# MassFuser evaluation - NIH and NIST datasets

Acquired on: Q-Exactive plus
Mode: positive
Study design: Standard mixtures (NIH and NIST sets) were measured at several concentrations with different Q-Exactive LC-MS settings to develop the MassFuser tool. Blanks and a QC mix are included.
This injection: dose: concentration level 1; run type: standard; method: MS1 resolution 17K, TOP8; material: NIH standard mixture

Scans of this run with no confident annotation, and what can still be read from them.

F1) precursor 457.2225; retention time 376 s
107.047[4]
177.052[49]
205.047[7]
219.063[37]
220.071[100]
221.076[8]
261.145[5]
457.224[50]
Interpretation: Tentatively Verrucosidinol, COc1c(C)c(C(C)(O)C(O)C(C)=CC(C)=CC2(C)OC(C)C3(C)OC23)oc(=O)c1C or a related isomer (C24H34O7, [M+Na]+).
Possible structures for C24H34O7 [M+Na]+ (probability): Penicyrone B, COc1c(C)c(C(C)(O)C=C(C)C(O)C(C)=CC2(C)OC(C)C3(C)OC23)oc(=O)c1C (0.23); Verrucosidinol, COc1c(C)c(C(C)(O)C(O)C(C)=CC(C)=CC2(C)OC(C)C3(C)OC23)oc(=O)c1C (0.12); Methyl norpenicyrone, COc1cc(=O)oc(C(C)(O)C=C(C)C(OC)C(C)=CC2(C)OC(C)C3(C)OC23)c1C (0.05); other (0.60)
Peaks: 457.224 = C24H34NaO7+ (precursor); 261.145 = C14H22NaO3+ (loss of C10H12O4); 220.071 = C10H13NaO4+•; 219.063 = C10H12NaO4+; 205.047 = C9H10NaO4+; 177.052 = C8H10NaO3+; 107.047 = C5H8NaO+

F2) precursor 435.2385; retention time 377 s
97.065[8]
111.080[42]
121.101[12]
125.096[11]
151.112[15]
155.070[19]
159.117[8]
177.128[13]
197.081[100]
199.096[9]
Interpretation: Likely Penicyrone B, COc1c(C)c(C(C)(O)C=C(C)C(O)C(C)=CC2(C)OC(C)C3(C)OC23)oc(=O)c1C or a close isomer (C24H34O7, [M+H]+).
Possible structures for C24H34O7 [M+H]+ (probability): Penicyrone B, COc1c(C)c(C(C)(O)C=C(C)C(O)C(C)=CC2(C)OC(C)C3(C)OC23)oc(=O)c1C (0.07); Verrucosidinol, COc1c(C)c(C(C)(O)C(O)C(C)=CC(C)=CC2(C)OC(C)C3(C)OC23)oc(=O)c1C (0.06); other (0.87)
Peaks: 199.096 = C10H15O4+; 197.081 = C10H13O4+; 177.128 = C12H17O+; 159.117 = C12H15+; 155.070 = C8H11O3+; 151.112 = C10H15O+; 125.096 = C8H13O+; 121.101 = C9H13+; 111.080 = C7H11O+; 97.065 = C6H9O+

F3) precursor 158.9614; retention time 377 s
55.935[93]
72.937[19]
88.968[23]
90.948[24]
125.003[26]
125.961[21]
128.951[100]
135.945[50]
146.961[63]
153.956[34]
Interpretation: Reads as inorganic or metal-containing ion.

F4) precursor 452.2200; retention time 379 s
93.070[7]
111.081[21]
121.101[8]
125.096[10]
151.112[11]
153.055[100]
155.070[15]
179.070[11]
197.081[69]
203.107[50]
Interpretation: By mass alone: 155.070 C8H11O3+, 153.055 C8H9O3+, 151.112 C10H15O+, 125.096 C8H13O+, 121.101 C9H13+, 111.081 C7H11O+, 93.070 C7H9+. Formula: undetermined. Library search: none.

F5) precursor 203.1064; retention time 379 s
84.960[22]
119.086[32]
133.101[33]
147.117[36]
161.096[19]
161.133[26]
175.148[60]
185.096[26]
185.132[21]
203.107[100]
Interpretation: Composition C13H15O2+; not identified further. Possibly formed in the source.
Peaks: 203.107 = C13H15O2+ (precursor); 185.096 = C13H13O+ (loss of H2O); 161.096 = C11H13O+ (loss of C2H2O); 147.117 = C11H15+ (loss of C2O2); 133.101 = C10H13+ (loss of C3H2O2); 119.086 = C9H11+ (loss of C4H4O2)

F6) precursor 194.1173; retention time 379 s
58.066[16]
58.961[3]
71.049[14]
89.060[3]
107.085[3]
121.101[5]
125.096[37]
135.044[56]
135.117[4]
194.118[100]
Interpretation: Ion C11H16NO2+, likely [M]+ of C11H16NO2; structure open.
Possible structures for C11H16NO2 [M]+ (probability): (4-carboxyphenyl)methyl-trimethylazanium, C[N+](C)(C)Cc1ccc(C(=O)O)cc1 (0.45); (3-carboxyphenyl)methyl-trimethylazanium, C[N+](C)(C)Cc1cccc(C(=O)O)c1 (0.06); other (0.49)
Peaks: 194.118 = C11H16NO2+ (precursor); 135.117 = C10H15+ (loss of CHNO2); 135.044 = C8H7O2+ (loss of C3H9N); 125.096 = C8H13O+ (loss of C3H3NO); 121.101 = C9H13+ (loss of C2H3NO2); 107.085 = C8H11+ (loss of C3H5NO2); 71.049 = C4H7O+ (loss of C7H9NO); 58.066 = C3H8N+ (loss of C8H8O2)

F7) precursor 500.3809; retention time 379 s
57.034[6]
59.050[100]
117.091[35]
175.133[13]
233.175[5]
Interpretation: [M+NH4]+ of C24H50O9, probably PPG (8), CC(O)COC(C)COC(C)COC(C)COC(C)COC(C)COC(C)COC(C)CO. Class: Organooxygen compounds.
Possible structures for C24H50O9 [M+NH4]+ (probability): PPG (8), CC(O)COC(C)COC(C)COC(C)COC(C)COC(C)COC(C)COC(C)CO (0.72); CC(O)COC(C)COC(C)COC(C)COCC(C)OCC(C)OCC(C)OCC(C)O (0.06); other (0.22)
Peaks: 233.175 = C12H25O4+; 175.133 = C9H19O3+; 117.091 = C6H13O2+; 59.050 = C3H7O+; 57.034 = C3H5O+

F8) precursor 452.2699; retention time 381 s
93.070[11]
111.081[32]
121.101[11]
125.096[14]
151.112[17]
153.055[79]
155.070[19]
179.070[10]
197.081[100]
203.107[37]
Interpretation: By mass alone: 155.070 C8H11O3+, 153.055 C8H9O3+, 151.112 C10H15O+, 125.096 C8H13O+, 121.101 C9H13+, 111.081 C7H11O+, 93.070 C7H9+. Formula: undetermined. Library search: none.

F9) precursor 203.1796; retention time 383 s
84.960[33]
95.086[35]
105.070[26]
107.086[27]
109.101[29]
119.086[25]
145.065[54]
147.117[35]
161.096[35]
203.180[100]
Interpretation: Composition C15H23+; not identified further.
Peaks: 203.180 = C15H23+ (precursor); 147.117 = C11H15+ (loss of C4H8); 119.086 = C9H11+ (loss of C6H12); 109.101 = C8H13+ (loss of C7H10); 107.086 = C8H11+ (loss of C7H12); 105.070 = C8H9+ (loss of C7H14); 95.086 = C7H11+ (loss of C8H12)

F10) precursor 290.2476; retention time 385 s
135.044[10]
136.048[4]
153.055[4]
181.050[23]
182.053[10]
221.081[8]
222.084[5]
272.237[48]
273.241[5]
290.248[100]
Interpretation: [M+H]+ of C19H31NO; best candidate, uncertain: Preubetain B, CCCCCCCC1CC(O)C(Cc2ccccc2)N1C.

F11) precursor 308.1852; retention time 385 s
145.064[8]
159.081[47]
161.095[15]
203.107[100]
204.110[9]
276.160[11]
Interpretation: Losses from the precursor: CH4O to 276.160. Candidate ion formulas, none certain: C17H26NO4+ (77% of fragment height). Under C17H26NO4+: fragment formulas: 276.160 C16H22NO3+, 203.107 C13H15O2+, 161.095 C11H13O+, 159.081 C11H11O+, 145.064 C10H9O+. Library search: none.

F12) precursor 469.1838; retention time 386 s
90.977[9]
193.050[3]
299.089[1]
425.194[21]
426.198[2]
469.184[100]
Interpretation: Ion C24H30NaO8+, likely [M+Na]+ of C24H30O8; structure open.
Peaks: 469.184 = C24H30NaO8+ (precursor); 425.194 = C23H30NaO6+ (loss of CO2); 299.089 = C15H16NaO5+ (loss of C9H14O3); 193.050 = C10H9O4+

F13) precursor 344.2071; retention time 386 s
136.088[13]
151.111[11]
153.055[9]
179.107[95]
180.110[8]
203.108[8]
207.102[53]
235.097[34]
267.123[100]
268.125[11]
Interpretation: By mass alone: 153.055 C8H9O3+. Candidate ion formulas, none certain: C17H30NO6+ (61% of fragment height). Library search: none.

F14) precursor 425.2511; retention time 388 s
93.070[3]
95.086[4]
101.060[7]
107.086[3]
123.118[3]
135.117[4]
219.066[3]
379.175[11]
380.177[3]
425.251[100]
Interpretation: By mass alone: 135.117 C10H15+, 107.086 C8H11+, 101.060 C5H9O2+, 95.086 C7H11+, 93.070 C7H9+. Formula: undetermined. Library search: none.

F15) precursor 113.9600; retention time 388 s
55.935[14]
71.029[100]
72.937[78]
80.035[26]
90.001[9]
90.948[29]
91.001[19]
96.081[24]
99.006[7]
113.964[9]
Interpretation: Formula: undetermined. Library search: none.

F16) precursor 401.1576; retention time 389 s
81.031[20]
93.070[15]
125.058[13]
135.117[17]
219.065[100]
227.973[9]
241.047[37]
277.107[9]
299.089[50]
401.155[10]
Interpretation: [M+Na]+ of C20H26O7; best candidate, uncertain: COc1cc2oc(=O)ccc2cc1C(OC(=O)CC(C)C)C(O)C(C)(C)O.
Possible structures for C20H26O7 [M+Na]+ (probability): COc1cc2oc(=O)ccc2cc1C(OC(=O)CC(C)C)C(O)C(C)(C)O (0.54); COc1cc2oc(=O)ccc2cc1C(O)C(OC(=O)CC(C)C)C(C)(C)O (0.05); other (0.41)
Peaks: 401.155 = C20H26NaO7+ (precursor); 299.089 = C15H16NaO5+ (loss of C5H10O2); 277.107 = C15H17O5+ (loss of C5H9NaO2); 241.047 = C12H10NaO4+ (loss of C8H16O3); 219.065 = C12H11O4+ (loss of C8H15NaO3); 135.117 = C10H15+; 125.058 = C5H10NaO2+; 93.070 = C7H9+; 81.031 = C3H6NaO+

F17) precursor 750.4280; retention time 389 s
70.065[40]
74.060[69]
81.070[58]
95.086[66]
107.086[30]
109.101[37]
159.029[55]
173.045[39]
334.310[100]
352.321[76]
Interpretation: Ion formula probably C36H64NO15+.
Peaks: 352.321 = C22H42NO2+; 334.310 = C22H40NO+; 173.045 = C7H9O5+; 159.029 = C6H7O5+; 109.101 = C8H13+; 107.086 = C8H11+; 95.086 = C7H11+; 81.070 = C6H9+; 74.060 = C3H8NO+; 70.065 = C4H8N+

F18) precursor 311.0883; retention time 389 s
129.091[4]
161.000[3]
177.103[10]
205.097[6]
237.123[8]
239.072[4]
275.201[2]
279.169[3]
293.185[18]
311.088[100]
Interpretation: Composition C16H16NaO5+; not identified further. This ion alone may not settle the call.

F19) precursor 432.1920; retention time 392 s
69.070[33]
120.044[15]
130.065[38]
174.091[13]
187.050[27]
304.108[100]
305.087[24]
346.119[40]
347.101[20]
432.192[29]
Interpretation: [M+H]+ of C25H25N3O4; best candidate, uncertain: Asterrelenin, C=CC(C)(C)C12CC3(O)C(=O)Nc4ccccc4C(=O)N3C1N(C(C)=O)c1ccccc12. Class: Indoles and derivatives.
Possible structures for C25H25N3O4 [M+H]+ (probability): Asterrelenin, C=CC(C)(C)C12CC3(O)C(=O)Nc4ccccc4C(=O)N3C1N(C(C)=O)c1ccccc12 (0.63); LL-S490beta, C=CC(C)(C)C12CC3C(=O)Nc4ccccc4C(=O)N3C1N(OC(C)=O)c1ccccc12 (0.03); other (0.34)
Peaks: 432.192 = C25H26N3O4+ (precursor); 346.119 = C20H16N3O3+ (loss of C5H10O); 304.108 = C18H14N3O2+ (loss of C7H12O2); 187.050 = C10H7N2O2+; 174.091 = C11H12NO+; 130.065 = C9H8N+; 120.044 = C7H6NO+; 69.070 = C5H9+

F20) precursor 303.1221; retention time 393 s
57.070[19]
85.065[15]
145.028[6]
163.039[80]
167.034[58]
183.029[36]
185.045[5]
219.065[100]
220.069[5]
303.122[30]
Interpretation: Candidate ion formulas, none certain: C17H19O5+ (86% of fragment height). Under C17H19O5+: main product ions: 219.065 C12H11O4+, 185.045 C8H9O5+, 183.029 C8H7O5+, 167.034 C8H7O4+, 163.039 C9H7O3+, 145.028 C9H5O2+, 85.065 C5H9O+, 57.070 C4H9+. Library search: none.

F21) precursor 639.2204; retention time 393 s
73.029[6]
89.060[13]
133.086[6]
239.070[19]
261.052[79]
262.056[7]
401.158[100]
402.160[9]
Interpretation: By mass alone: 89.060 C4H9O2+, 73.029 C3H5O2+. Formula: undetermined. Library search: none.

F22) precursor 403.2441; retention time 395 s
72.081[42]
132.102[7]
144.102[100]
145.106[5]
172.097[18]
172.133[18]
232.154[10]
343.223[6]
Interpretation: Ion formula probably C19H35N2O7+.
Peaks: 343.223 = C17H31N2O5+ (loss of C2H4O2); 232.154 = C11H22NO4+ (loss of C8H13NO3); 172.133 = C9H18NO2+; 172.097 = C8H14NO3+; 144.102 = C7H14NO2+; 132.102 = C6H14NO2+; 72.081 = C4H10N+

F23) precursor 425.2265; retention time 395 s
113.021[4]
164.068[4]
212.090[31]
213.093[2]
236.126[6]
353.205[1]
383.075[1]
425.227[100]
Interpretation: Ion C19H34N2NaO7+, likely [M+Na]+ of C19H34N2O7; structure open. This ion alone may not settle the call.
Peaks: 425.227 = C19H34N2NaO7+ (precursor); 353.205 = C16H30N2NaO5+ (loss of C3H4O2); 236.126 = C11H19NNaO3+ (loss of C8H15NO4); 212.090 = C8H15NNaO4+; 164.068 = C7H11NNaO2+; 113.021 = C3H6NaO3+

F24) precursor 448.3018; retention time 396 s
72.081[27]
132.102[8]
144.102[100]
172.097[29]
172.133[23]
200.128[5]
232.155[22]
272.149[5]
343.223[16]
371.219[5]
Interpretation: By mass alone: 172.133 C9H18NO2+, 172.097 C8H14NO3+, 144.102 C7H14NO2+, 132.102 C6H14NO2+, 72.081 C4H10N+. Candidate ion formulas, none certain: C21H42N3O7+ (87% of fragment height). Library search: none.

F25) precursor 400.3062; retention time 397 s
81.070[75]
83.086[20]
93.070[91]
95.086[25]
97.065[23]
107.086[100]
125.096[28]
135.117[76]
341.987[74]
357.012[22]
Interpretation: Ion C22H42NO5+, likely [M+NH4]+ of C22H38O5; structure open. A better scan would help confirm this.
Peaks: 135.117 = C10H15+; 125.096 = C8H13O+; 107.086 = C8H11+; 97.065 = C6H9O+; 95.086 = C7H11+; 93.070 = C7H9+; 83.086 = C6H11+; 81.070 = C6H9+

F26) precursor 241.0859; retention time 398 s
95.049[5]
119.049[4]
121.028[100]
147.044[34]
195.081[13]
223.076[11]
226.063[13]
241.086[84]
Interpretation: Tentatively 4'-Hydroxyflavanone, O=C1CC(c2ccc(O)cc2)Oc2ccccc21 or a related isomer (C15H12O3, [M+H]+). Class: Linear 1,3-diarylpropanoids.
Possible structures for C15H12O3 [M+H]+ (probability): 4'-Hydroxyflavanone, O=C1CC(c2ccc(O)cc2)Oc2ccccc21 (0.11); 2',4-Dihydroxychalcone, O=C(C=Cc1ccc(O)cc1)c1ccccc1O (0.07); 2-(3-hydroxyphenyl)-2,3-dihydro-4H-chromen-4-one, O=C1CC(c2cccc(O)c2)Oc2ccccc21 (0.06); 2,2'-Dihydroxychalcone, O=C(C=Cc1ccccc1O)c1ccccc1O (0.04); 3,2'-Dihydroxychalcone, O=C(C=Cc1cccc(O)c1)c1ccccc1O (0.03); other (0.69)
Peaks: 241.086 = C15H13O3+ (precursor); 226.063 = C14H10O3+•; 223.076 = C15H11O2+ (loss of H2O); 195.081 = C14H11O+ (loss of CH2O2); 147.044 = C9H7O2+ (loss of C6H6O); 121.028 = C7H5O2+ (loss of C8H8O); 119.049 = C8H7O+ (loss of C7H6O2); 95.049 = C6H7O+ (loss of C9H6O2)

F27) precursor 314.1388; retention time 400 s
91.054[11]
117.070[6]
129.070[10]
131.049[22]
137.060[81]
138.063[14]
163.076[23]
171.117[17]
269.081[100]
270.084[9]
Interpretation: Ion formula probably C18H20NO4+.
Peaks: 269.081 = C16H13O4+ (loss of C2H7N); 171.117 = C13H15+ (loss of C5H5NO4); 163.076 = C10H11O2+ (loss of C8H9NO2); 137.060 = C8H9O2+ (loss of C10H11NO2); 131.049 = C9H7O+ (loss of C9H13NO3); 129.070 = C10H9+ (loss of C8H11NO4); 117.070 = C9H9+ (loss of C9H11NO4); 91.054 = C7H7+

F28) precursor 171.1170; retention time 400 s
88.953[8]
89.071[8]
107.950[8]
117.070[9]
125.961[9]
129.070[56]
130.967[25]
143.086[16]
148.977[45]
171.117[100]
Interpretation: Ion formula probably C13H15+. This spectrum alone may not be enough to confirm it.

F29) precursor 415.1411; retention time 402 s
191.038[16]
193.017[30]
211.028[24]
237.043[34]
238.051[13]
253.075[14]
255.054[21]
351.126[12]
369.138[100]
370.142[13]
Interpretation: Losses from the precursor: CH2O2 + H2O to 351.126. Candidate ion formulas, none certain: C22H24ClN2O4+ (87% of fragment height). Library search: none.

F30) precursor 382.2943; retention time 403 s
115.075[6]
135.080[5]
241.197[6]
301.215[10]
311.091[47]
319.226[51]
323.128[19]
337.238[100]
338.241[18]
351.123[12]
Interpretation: Ion formula probably C22H40NO4+.
Peaks: 337.238 = C20H33O4+ (loss of C2H7N); 319.226 = C20H31O3+ (loss of C2H9NO); 301.215 = C20H29O2+ (loss of C2H11NO2); 135.080 = C9H11O+; 115.075 = C6H11O2+

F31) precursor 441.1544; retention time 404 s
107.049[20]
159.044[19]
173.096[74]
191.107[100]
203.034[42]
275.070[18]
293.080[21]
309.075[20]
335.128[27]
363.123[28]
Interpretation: Likely calcium adduct ion: CaC16H30N2O8Na+.

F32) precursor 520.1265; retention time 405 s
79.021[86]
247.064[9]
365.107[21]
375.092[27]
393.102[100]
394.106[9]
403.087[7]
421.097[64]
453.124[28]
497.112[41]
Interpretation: Candidate ion formulas, none certain: C24H26NO10S+ (87% of fragment height). Under C24H26NO10S+: fragments: 421.097 C20H21O8S+, 403.087 C20H19O7S+, 393.102 C19H21O7S+, 375.092 C19H19O6S+, 365.107 C18H21O6S+, 247.064 C10H15O5S+, 79.021 C2H7OS+. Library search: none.

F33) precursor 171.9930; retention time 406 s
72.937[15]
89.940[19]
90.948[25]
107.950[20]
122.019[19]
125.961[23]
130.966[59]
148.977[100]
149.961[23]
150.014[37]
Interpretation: Reads as inorganic or metal-containing ion.

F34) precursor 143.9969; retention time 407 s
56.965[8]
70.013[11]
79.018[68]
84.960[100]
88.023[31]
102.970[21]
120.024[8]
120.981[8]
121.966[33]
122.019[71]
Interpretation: By mass alone: 79.018 C5H3O+. Formula: undetermined. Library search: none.
